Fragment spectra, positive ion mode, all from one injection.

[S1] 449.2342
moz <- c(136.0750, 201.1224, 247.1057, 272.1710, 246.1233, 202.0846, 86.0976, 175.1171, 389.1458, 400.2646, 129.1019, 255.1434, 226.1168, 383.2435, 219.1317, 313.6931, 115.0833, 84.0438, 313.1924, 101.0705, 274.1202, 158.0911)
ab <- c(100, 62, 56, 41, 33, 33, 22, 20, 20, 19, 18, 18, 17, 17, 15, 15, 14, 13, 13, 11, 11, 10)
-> Small ions: 129.1019 C6H13N2O+, 101.0705 C4H9N2O+, 84.0438 C4H6NO+. Formula: undetermined. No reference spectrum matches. Eluted at 151 s.

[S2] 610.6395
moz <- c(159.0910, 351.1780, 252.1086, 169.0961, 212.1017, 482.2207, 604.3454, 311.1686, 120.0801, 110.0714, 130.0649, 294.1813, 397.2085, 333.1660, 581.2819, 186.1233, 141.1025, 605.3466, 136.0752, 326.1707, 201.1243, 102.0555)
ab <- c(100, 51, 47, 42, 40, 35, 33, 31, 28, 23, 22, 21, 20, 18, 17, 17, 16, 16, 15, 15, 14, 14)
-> Small ions: 159.0910 C10H11N2+, 141.1025 C7H13N2O+, 136.0752 C8H10NO+, 130.0649 C9H8N+. Commonly read as 159.0910 (tryptophan immonium), 130.0649 (indole methylene), though other structures fit. Formula: undetermined. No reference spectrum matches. Eluted at 219 s.

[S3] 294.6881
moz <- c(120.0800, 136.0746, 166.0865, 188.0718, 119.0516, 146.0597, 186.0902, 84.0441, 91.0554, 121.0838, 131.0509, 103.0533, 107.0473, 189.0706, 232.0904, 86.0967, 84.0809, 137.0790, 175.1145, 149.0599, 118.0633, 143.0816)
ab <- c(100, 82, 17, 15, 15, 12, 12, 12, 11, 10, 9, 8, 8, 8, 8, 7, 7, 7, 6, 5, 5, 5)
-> Small ions: 86.0967 C5H12N+, 84.0809 C5H10N+, 84.0441 C4H6NO+. Formula: undetermined. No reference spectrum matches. Eluted at 92 s.

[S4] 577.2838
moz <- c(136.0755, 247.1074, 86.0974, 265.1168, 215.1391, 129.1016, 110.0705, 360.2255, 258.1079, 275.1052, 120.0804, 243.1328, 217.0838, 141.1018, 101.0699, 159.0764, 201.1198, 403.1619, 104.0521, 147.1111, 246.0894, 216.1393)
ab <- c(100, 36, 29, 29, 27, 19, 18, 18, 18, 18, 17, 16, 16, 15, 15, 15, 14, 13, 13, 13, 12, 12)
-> Small ions: 141.1018 C7H13N2O+, 136.0755 C8H10NO+, 110.0705 C5H8N3+, 101.0699 C4H9N2O+. Commonly read as 136.0755 (tyrosine immonium), 110.0705 (histidine immonium), though other structures fit. Formula: undetermined. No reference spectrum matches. Eluted at 185 s.

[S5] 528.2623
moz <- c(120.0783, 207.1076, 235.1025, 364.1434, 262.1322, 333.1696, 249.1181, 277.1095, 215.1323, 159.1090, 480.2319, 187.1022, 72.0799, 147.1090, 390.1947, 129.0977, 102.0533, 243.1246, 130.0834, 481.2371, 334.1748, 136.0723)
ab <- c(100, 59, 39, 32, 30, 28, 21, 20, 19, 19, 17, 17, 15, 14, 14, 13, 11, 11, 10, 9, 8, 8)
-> Small ions: 72.0799 C4H10N+. Formula: undetermined. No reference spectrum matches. Eluted at 224 s.

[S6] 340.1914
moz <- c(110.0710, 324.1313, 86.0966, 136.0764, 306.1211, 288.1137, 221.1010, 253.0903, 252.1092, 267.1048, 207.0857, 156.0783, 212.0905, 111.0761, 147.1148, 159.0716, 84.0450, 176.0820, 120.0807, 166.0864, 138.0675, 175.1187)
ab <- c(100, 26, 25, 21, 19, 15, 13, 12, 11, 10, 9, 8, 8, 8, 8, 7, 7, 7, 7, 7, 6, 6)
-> Small ions: 166.0864 C9H12NO2+, 110.0710 C5H8N3+, 86.0966 C5H12N+. Commonly read as 110.0710 (histidine immonium), 86.0966 (leucine or isoleucine immonium), though other structures fit. Formula: undetermined. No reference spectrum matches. Eluted at 140 s.

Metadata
Source: Mus musculus
Instrument: impact
Preparation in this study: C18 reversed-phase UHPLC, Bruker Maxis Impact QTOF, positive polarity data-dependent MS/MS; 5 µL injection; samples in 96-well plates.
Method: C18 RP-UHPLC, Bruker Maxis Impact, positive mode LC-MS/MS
